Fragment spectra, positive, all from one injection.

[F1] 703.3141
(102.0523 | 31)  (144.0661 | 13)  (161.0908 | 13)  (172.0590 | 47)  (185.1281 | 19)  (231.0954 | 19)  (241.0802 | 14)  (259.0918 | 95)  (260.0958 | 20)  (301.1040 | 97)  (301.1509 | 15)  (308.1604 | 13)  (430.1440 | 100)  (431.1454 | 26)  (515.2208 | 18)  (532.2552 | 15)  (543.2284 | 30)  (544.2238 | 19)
Ion formula probably C29H47N6O14+. tR 3.3 min.
Possible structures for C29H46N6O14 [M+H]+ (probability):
CC(=O)NC(CCC(=O)NC(CCC(=O)NC(CCC(=O)NC(CCC(=O)NCCCCC(N)C(C)=O)C(=O)O)C(=O)O)C(=O)O)C(=O)O, p=0.20
CCCCCNC(=O)CNC(=O)CCC(NC(=O)CCC(NC(=O)CCC(NC(=O)CCC(NC(C)=O)C(=O)O)C(=O)O)C(=O)O)C(=O)O, p=0.04
none of these, p=0.76

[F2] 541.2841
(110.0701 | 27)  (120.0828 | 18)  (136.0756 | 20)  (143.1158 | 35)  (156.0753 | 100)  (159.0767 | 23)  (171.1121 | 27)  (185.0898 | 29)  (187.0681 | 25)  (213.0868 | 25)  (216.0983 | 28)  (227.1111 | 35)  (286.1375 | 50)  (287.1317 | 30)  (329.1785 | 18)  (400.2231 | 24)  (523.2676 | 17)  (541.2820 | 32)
No confident match or formula. tR 3.4 min.

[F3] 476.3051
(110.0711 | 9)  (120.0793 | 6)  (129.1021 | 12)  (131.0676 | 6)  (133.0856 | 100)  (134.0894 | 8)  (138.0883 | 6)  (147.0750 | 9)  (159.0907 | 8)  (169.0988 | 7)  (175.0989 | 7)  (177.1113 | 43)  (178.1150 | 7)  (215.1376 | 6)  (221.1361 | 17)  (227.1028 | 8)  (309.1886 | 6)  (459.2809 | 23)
Mass differences fit NH3 to 459.2809. Likely decaethylene glycol, OCCOCCOCCOCCOCCOCCOCCOCCOCCOCCO (C20H42O11, [M+NH4]+). A better scan would help confirm this. tR 3.5 min.
Possible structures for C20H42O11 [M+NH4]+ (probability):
decaethylene glycol, OCCOCCOCCOCCOCCOCCOCCOCCOCCOCCO, p=0.78
none of these, p=0.22

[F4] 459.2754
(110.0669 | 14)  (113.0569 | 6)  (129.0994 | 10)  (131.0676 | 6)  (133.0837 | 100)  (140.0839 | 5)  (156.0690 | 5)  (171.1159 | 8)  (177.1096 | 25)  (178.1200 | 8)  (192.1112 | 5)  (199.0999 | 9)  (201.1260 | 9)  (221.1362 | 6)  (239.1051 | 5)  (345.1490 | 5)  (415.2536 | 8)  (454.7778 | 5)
The ion is C20H43O11+. A better scan would help confirm this. Much of the strong signal is not assigned to this ion. tR 3.5 min.

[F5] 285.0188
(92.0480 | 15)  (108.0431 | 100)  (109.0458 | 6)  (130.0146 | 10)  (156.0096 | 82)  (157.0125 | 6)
Main product ions: 108.0431 C6H6NO+, 92.0480 C6H6N+. Likely Sulfachloropyridazine, Nc1ccc(S(=O)(=O)Nc2ccc(Cl)nn2)cc1 (C10H9ClN4O2S, [M+H]+). Class: Benzene and substituted derivatives. tR 3.6 min.
Possible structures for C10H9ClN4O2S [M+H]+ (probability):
Sulfachloropyridazine, Nc1ccc(S(=O)(=O)Nc2ccc(Cl)nn2)cc1, p=0.78
Sulfaclozine, Nc1ccc(S(=O)(=O)Nc2cncc(Cl)n2)cc1, p=0.04
none of these, p=0.18

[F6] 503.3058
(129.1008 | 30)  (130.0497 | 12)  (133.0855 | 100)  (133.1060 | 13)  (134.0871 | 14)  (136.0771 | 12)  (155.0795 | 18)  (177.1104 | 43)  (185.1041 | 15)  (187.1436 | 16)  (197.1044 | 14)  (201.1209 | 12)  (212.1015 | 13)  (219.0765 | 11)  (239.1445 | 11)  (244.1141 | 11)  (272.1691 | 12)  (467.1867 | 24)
Fragments with one fitting formula: 130.0497 C5H8NO3+. tR 3.6 min.

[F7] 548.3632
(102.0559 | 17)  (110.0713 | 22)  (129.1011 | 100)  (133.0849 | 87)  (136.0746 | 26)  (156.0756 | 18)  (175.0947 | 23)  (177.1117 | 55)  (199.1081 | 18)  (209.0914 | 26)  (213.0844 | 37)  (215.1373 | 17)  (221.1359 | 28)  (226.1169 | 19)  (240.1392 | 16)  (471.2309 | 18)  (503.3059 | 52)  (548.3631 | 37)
Mass differences fit C2H7N to 503.3059. Fragments with one fitting formula: 102.0559 C4H8NO2+. tR 3.6 min.

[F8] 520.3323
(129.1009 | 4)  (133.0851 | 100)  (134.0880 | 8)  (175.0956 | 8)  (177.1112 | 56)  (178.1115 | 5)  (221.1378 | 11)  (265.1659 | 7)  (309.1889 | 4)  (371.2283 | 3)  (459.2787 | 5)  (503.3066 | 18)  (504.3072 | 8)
Mass differences fit NH3 to 503.3066. Likely undecaethylene glycol, OCCOCCOCCOCCOCCOCCOCCOCCOCCOCCOCCO (C22H46O12, [M+NH4]+). Class: Organooxygen compounds. A better scan would help confirm this. tR 3.7 min.
Possible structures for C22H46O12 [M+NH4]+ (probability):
undecaethylene glycol, OCCOCCOCCOCCOCCOCCOCCOCCOCCOCCOCCO, p=0.78
none of these, p=0.22

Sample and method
Organism or sample type: Homo sapiens
Instrument: maXis
Preparation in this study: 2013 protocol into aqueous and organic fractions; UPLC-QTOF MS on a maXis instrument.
Method: aqueous extract, maXis
Material: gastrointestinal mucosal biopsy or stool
Data set: Human dataset
MassIVE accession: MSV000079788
